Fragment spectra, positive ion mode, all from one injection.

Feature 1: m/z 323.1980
strong (>30%): 180.1033 [C10H14NO2+ (C7H13NO2 lost)] 168.1035 [C9H14NO2+ (C8H13NO2 lost)] 108.0813 [C7H10N+]
medium (5-30%): 305.1875 [C17H25N2O3+ (H2O lost)] 245.1658 [C15H21N2O+ (C2H6O3 lost)] 181.1066 167.0945 166.0879 [C9H12NO2+ (C8H15NO2 lost)] 162.0923 [C10H12NO+ (C7H15NO3 lost)] 156.1029 [C8H14NO2+ (C9H13NO2 lost)] 150.0925 [C9H12NO+ (C8H15NO3 lost)] 138.0920 [C8H12NO+ (C9H15NO3 lost)] 124.0770 [C7H10NO+ (C10H17NO3 lost)] 120.0823 [C8H10N+] 109.0838 95.0858 [C7H11+]
weak (<5%): 218.1196 [C13H16NO2+ (C4H11NO2 lost)] 198.1140 [C10H16NO3+ (C7H11NO lost)] 169.1069 164.0714 [C9H10NO2+ (C8H17NO2 lost)] 122.0974 [C8H12N+] 121.0896
Annotation: Ion formula probably C17H27N2O4+. Estimated probability 0.64. It comes off at 3.3 min.

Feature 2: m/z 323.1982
strong (>30%): 180.1029 [C10H14NO2+ (C7H13NO2 lost)] 168.1037 [C9H14NO2+ (C8H13NO2 lost)] 138.0919 [C8H12NO+ (C9H15NO3 lost)] 108.0814 [C7H10N+]
medium (5-30%): 305.1888 [C17H25N2O3+ (H2O lost)] 276.1611 [C16H22NO3+ (CH5NO lost)] 276.1248 245.1668 [C15H21N2O+ (C2H6O3 lost)] 232.0984 196.0996 [C10H14NO3+ (C7H13NO lost)] 181.1065 166.0876 [C9H12NO2+ (C8H15NO2 lost)] 164.0726 [C9H10NO2+ (C8H17NO2 lost)] 162.0935 [C10H12NO+ (C7H15NO3 lost)] 156.1038 [C8H14NO2+ (C9H13NO2 lost)] 150.0933 [C9H12NO+ (C8H15NO3 lost)] 136.0763 [C8H10NO+ (C9H17NO3 lost)] 124.0767 [C7H10NO+ (C10H17NO3 lost)] 122.0977 [C8H12N+] 120.0816 [C8H10N+] 109.0858 95.0865 [C7H11+]
Annotation: Ion formula probably C17H27N2O4+. Estimated probability 0.64. It comes off at 3.4 min.

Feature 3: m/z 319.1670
strong (>30%): 196.0973 [C10H14NO3+ (C7H9NO lost)] 194.0811 [C10H12NO3+ (C7H11NO lost)] 180.1037 [C10H14NO2+ (C7H9NO2 lost)] 166.0882 [C9H12NO2+ (C8H11NO2 lost)] 148.0769 [C9H10NO+ (C8H13NO3 lost)] 133.0652 [C9H9O+ (C8H14N2O3 lost)] 108.0803 [C7H10N+] 107.0491 [C7H7O+]
medium (5-30%): 258.1146 [C15H16NO3+ (C2H7NO lost)] 230.1203 [C14H16NO2+ (C3H7NO2 lost)] 216.1017 [C13H14NO2+ (C4H9NO2 lost)] 168.1008 164.0727 [C9H10NO2+ (C8H13NO2 lost)] 150.0927 [C9H12NO+ (C8H11NO3 lost)] 149.0813 145.0653 [C10H9O+ (C7H14N2O3 lost)] 138.0927 [C8H12NO+ (C9H11NO3 lost)] 134.0612 [C8H8NO+ (C9H15NO3 lost)] 124.0761 [C7H10NO+ (C10H13NO3 lost)] 121.0656 [C8H9O+ (C9H14N2O3 lost)] 120.0835 105.0702 [C8H9+]
Annotation: Ion formula probably C17H23N2O4+. Estimated probability 0.53. It comes off at 3.4 min.

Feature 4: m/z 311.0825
strong (>30%): 156.0780 [C6H10N3O2+ (piece *Nc1cc(OC)nc(OC)n1)] 156.0127 [C6H6NO2S+ (piece *S(=O)(=O)c1ccc(N)cc1)] 108.0447 [C6H6NO+]
medium (5-30%): 311.0825 [precursor] 245.1052 [C12H13N4O2+ (H2O2S lost)] 218.0246 [C6H8N3O4S+ (piece *S(=O)(=O)Nc1cc(OC)nc(OC)n1)] 173.0595 157.0805 155.0702 [C8H11O3+ (C4H4N4OS lost)] 154.0621 [C6H8N3O2+ (piece *Nc1cc(OC)nc(OC)n1)] 92.0497 [C6H6N+ (piece *c1ccc(N)cc1)]
weak (<5%): 230.0817 157.0494 157.0159 141.0540 127.0505 [C5H7N2O2+ (C7H8N2O2S lost)] 109.0480
Annotation: Likely Sulfadimethoxine, COc1cc(NS(=O)(=O)c2ccc(N)cc2)nc(OC)n1 (C12H14N4O4S, [M+H]+). Likely class: Benzene and substituted derivatives. Estimated probability 0.79. It comes off at 3.5 min.
Chance of each structure for C12H14N4O4S [M+H]+: Sulfadimethoxine, COc1cc(NS(=O)(=O)c2ccc(N)cc2)nc(OC)n1: 79% | sulphamoprine, COc1cc(OC)nc(NS(=O)(=O)c2ccc(N)cc2)n1: 9% | Sulfadoxine, COc1ncnc(NS(=O)(=O)c2ccc(N)cc2)c1OC: 5% | other: 7%

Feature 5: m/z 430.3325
strong (>30%): 430.3329 [precursor]
medium (5-30%): 193.1231 [C12H17O2+] 180.1040 [C10H14NO2+] 161.1333 [C12H17+] 128.0712 [C6H10NO2+]
weak (<5%): 414.2286 412.3173 412.2160 303.1389 273.2219 [C19H29O+ (C8H15NO2 lost)] 255.2126 [C19H27+ (C8H17NO3 lost)] 244.1376 228.1062 204.1044 [C12H14NO2+] 168.1038 [C9H14NO2+] 166.0877 [C9H12NO2+] 147.1173 [C11H15+] 140.1080 [C8H14NO+] 138.0938 [C8H12NO+] 129.0735 107.0868 [C8H11+] 100.0768 [C5H10NO+]
Annotation: Ion formula probably C27H44NO3+. Estimated probability 0.54. It comes off at 3.7 min.

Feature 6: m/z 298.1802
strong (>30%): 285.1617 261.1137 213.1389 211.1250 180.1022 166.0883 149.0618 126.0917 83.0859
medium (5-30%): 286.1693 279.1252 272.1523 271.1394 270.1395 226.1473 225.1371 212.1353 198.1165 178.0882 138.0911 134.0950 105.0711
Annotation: Small ions: 105.0711 C8H9+, 83.0859 C6H11+. It comes off at 3.7 min.

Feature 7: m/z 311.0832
strong (>30%): 263.0849 156.0774 [C6H10N3O2+ (C6H5NO2S lost)] 108.0454 [C6H6NO+]
medium (5-30%): 311.0811 [precursor] 309.2258 291.2156 290.2118 281.0924 264.0872 245.1043 [C12H13N4O2+ (H2O2S lost)] 230.0826 218.0274 [C11H8NO2S+ (CH7N3O2 lost)] 206.0845 173.0591 165.0544 157.0807 156.0130 [C6H6NO2S+ (C6H9N3O2 lost)] 155.0724 [C8H11O3+ (C4H4N4OS lost)] 154.0598 145.1006 105.0700 [C8H9+] 92.0488 [C6H6N+]
Annotation: [M+H]+ of C12H14N4O4S; best candidate, uncertain: Sulfadimethoxine, COc1cc(NS(=O)(=O)c2ccc(N)cc2)nc(OC)n1. Likely class: Benzene and substituted derivatives. Estimated probability 0.69. It comes off at 3.7 min.
Chance of each structure for C12H14N4O4S [M+H]+: Sulfadimethoxine, COc1cc(NS(=O)(=O)c2ccc(N)cc2)nc(OC)n1: 69% | sulphamoprine, COc1cc(OC)nc(NS(=O)(=O)c2ccc(N)cc2)n1: 11% | Sulfadoxine, COc1ncnc(NS(=O)(=O)c2ccc(N)cc2)c1OC: 9% | other: 11%

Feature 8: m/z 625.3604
strong (>30%): 622.0298 593.3347 [C33H45N4O6+ (CH4O lost)] 468.2505 [C26H34N3O5+ (C8H15NO2 lost)]
medium (5-30%): 623.0338 594.3380 540.0068 469.2531 467.2411 [C28H35O6+ (C6H14N4O lost)] 466.2359 345.1783 344.1737 [C16H26NO7+] 343.1671 [C19H23N2O4+] 301.1562 [C17H21N2O3+] 180.1033 [C10H14NO2+]
weak (<5%): 595.3392 591.3206 558.0197 541.0100 502.2561 477.9876 470.2587 329.1533
Annotation: Likely formula C34H48N4O7 ([M+H]+, ion C34H49N4O7+). Likely class: Tetrapyrroles and derivatives. Estimated probability 0.94. It comes off at 3.7 min.

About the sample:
Organism or sample type: Homo sapiens
Acquired on: maXis
Preparation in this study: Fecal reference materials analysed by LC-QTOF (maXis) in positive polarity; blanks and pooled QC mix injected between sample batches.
Run details: material: homogenized human fecal material; method: positive polarity, maXis Q-TOF
Study: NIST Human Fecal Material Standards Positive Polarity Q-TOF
